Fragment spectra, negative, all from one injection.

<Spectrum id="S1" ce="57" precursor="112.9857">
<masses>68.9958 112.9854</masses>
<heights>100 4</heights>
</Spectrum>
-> [M-H]- of C2HF3O2; best candidate, uncertain: Trifluoroacetic acid, O=C(O)C(F)(F)F. This scan alone may not settle the call. Estimated probability 0.66. It comes off at 9.2 min.
Chance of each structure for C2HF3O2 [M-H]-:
Trifluoroacetic acid, O=C(O)C(F)(F)F (66%)
2,2-difluoro-2-hydroxyacetyl fluoride, O=C(F)C(O)(F)F (5%)
3,3,4-trifluorodioxetane, FC1OOC1(F)F (3%)
something else (26%)
Peak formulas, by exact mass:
m/z 112.9854 C2F3O2- (precursor)
m/z 68.9958 CF3- loss of CO2

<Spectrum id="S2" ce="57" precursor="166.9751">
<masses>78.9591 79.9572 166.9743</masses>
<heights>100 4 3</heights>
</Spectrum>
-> C3H4O6P-; most likely C3H5O6P as [M-H]-. No structure assigned. This scan alone may not settle the call. Estimated probability 0.86. It comes off at 9.2 min.
Chance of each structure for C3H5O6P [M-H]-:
Phosphoenolpyruvate, C=C(OP(=O)(O)O)C(=O)O (13%)
Phosphonopyruvate, O=C(O)C(=O)CP(=O)(O)O (3%)
phosphono 2-hydroxyprop-2-enoate, C=C(O)C(=O)OP(=O)(O)O (3%)
3-phosphonooxyprop-2-enoic acid, O=C(O)C=COP(=O)(O)O (3%)
something else (78%)
Peak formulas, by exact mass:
m/z 166.9743 C3H4O6P- (precursor)
m/z 78.9591 O3P- loss of C3H4O3

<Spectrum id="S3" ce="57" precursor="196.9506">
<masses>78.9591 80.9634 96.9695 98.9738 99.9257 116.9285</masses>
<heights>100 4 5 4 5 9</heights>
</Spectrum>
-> Reads as inorganic or metal-containing ion. Estimated probability 0.80. The spectrum may be mixed. It comes off at 9.3 min.

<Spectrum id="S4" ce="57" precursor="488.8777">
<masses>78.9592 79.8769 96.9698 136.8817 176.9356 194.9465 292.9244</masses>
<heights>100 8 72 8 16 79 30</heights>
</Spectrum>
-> Reads as inorganic or metal-containing ion. Estimated probability 0.80. It comes off at 9.3 min.

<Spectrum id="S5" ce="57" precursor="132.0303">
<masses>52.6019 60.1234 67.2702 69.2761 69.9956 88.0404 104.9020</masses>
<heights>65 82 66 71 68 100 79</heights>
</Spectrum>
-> C4H6NO4-; most likely C4H7NO4 as [M-H]-. No structure assigned. Some main peaks are unassigned, so the spectrum may be mixed. It comes off at 9.2 min.

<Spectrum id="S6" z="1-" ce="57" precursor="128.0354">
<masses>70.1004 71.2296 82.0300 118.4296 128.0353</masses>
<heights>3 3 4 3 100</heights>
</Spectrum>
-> Ion formula C5H6NO3-; adduct and structure open. This scan alone may not settle the call. It comes off at 9.2 min.

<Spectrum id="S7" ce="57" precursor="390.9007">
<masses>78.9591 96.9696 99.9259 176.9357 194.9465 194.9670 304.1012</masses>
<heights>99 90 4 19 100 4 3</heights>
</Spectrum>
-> Reads as inorganic or metal-containing ion. Estimated probability 0.80. It comes off at 9.2 min.

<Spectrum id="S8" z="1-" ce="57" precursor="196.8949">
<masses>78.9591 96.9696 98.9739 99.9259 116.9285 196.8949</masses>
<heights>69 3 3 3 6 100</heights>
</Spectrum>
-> Reads as inorganic or metal-containing ion. Estimated probability 0.80. It comes off at 9.2 min.

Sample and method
Species named by the depositors: Eggerthella lenta
Mass spectrometer: Thermo Q Exactive HF hybrid Orbitrap
This injection: arg group: R; time: 44; strain: 2243
Data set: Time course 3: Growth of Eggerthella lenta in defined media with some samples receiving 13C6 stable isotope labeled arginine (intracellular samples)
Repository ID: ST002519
